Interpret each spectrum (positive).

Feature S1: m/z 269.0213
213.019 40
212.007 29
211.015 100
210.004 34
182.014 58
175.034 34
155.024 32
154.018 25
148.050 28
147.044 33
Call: Ion formula probably C12H10ClO5+. Some main peaks are unassigned, so the spectrum may be mixed. tR 4.3 min.

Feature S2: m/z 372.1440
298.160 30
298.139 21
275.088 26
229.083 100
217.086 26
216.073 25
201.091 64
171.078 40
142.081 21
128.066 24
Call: The ion is C20H22NO6+. tR 4.3 min.

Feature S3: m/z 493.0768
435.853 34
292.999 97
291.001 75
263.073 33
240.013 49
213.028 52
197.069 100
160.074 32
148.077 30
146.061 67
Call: Ion formula probably C23H19ClN2NaO7+. (p = 0.58). tR 4.3 min.
Peak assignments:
146.061: C9H8NO+
148.077: C9H10NO+
160.074: C8H11NNaO+
263.073: C17H11O3+

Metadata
MS platform: maXis
Preparation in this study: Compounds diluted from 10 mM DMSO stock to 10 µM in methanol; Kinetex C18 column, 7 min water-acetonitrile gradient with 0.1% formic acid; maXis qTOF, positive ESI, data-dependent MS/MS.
Run details: material: natural product library compound MLS001159063; run type: standard; method: Bruker maXis qTOF, positive ESI, C18 reversed phase LC-MS/MS
Dataset: NIH Natural Products Library
MassIVE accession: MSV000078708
